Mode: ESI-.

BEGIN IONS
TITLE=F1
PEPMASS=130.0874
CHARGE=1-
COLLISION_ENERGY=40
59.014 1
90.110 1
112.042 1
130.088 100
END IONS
Ion formula C6H12NO2-; adduct and structure open. Eluted at 12.2 min.

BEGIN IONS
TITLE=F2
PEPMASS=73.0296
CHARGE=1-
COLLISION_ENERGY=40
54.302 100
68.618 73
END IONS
Ion formula probably C3H5O2-. A better scan would help confirm this. Some main peaks are unassigned, so the spectrum may be mixed. Eluted at 12.2 min.

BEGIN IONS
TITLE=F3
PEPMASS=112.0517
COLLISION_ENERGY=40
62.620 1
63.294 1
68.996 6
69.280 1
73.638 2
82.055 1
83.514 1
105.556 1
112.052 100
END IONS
Ion formula probably C4H6N3O-. Eluted at 12.2 min.

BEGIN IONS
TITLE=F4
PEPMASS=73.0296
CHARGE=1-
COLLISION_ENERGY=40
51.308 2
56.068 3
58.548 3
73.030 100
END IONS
Ion formula probably C3H5O2-. A better scan would help confirm this. Eluted at 12.3 min.

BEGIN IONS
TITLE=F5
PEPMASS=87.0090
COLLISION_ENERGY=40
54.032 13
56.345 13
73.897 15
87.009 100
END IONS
Ion formula probably C3H3O3-. A better scan would help confirm this. Eluted at 12.3 min.

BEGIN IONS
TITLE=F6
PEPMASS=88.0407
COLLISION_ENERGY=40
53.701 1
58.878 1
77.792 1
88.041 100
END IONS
Ion formula probably C3H6NO2-. A better scan would help confirm this. Eluted at 12.3 min.

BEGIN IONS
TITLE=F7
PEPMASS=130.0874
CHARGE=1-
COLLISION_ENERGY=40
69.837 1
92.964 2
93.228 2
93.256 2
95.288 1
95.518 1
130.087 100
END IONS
Ion formula C6H12NO2-; adduct and structure open. A better scan would help confirm this. Eluted at 12.4 min.

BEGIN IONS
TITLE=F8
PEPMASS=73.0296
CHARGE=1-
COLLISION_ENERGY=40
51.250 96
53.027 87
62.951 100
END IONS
Ion formula probably C3H5O2-. A better scan would help confirm this. Some main peaks are unassigned, so the spectrum may be mixed. Eluted at 12.4 min.

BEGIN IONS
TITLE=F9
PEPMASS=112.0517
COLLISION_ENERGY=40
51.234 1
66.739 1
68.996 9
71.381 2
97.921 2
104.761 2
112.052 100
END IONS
Ion formula C4H6N3O-; adduct and structure open. A better scan would help confirm this. Eluted at 12.4 min.

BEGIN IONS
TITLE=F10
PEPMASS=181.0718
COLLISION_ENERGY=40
59.014 100 C2H3O2-
60.017 3
61.018 4
71.014 20 C3H3O2-
73.030 3
85.030 7 C4H5O2-
89.025 27 C3H5O3-
93.034 3
96.960 5
98.956 66
98.964 12
99.006 5
101.024 28 C4H5O3-
113.025 4 C5H5O3-
119.035 5 C4H7O4-
137.025 3
163.061 3
181.073 13 C6H13O6- (precursor)
END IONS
[M-H]- of C6H14O6; probably Mannitol, OCC(O)C(O)C(O)C(O)CO or a near isomer. (p = 0.81). Eluted at 12.5 min.
Chance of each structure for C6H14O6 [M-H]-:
Mannitol, OCC(O)C(O)C(O)C(O)CO: 0.43
something else: 0.57

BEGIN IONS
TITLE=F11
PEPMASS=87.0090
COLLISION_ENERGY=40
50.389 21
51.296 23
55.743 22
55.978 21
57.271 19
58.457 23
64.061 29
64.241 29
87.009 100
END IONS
Ion formula probably C3H3O3-. A better scan would help confirm this. Some main peaks are unassigned, so the spectrum may be mixed. Eluted at 12.5 min.

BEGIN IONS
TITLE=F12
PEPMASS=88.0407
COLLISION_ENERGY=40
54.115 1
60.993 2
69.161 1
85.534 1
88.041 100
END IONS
Ion formula probably C3H6NO2-. A better scan would help confirm this. Eluted at 12.5 min.

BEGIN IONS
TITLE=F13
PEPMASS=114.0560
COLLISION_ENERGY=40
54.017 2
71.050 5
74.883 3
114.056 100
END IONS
Likely formula C5H9NO2 ([M-H]-, ion C5H8NO2-). Eluted at 12.5 min.

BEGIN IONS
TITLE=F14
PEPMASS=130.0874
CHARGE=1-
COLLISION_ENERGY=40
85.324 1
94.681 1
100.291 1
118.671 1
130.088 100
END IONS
Ion formula C6H12NO2-; adduct and structure open. A better scan would help confirm this. Eluted at 12.6 min.

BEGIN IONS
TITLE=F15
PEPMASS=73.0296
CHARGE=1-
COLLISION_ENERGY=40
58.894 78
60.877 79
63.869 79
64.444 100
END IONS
Ion formula C3H5O2-; adduct and structure open. Possibly formed in the source. Some main peaks are unassigned, so the spectrum may be mixed. Eluted at 12.6 min.

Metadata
Organism: Mus musculus
Acquired on: Thermo Q Exactive Plus Orbitrap
Run details: material: bone marrow-derived macrophages; treatment: untreated; genotype: ApoE knockout; chromatography: HILIC; XBridge Amide (100 x 4.6mm, 3.5um)
Study: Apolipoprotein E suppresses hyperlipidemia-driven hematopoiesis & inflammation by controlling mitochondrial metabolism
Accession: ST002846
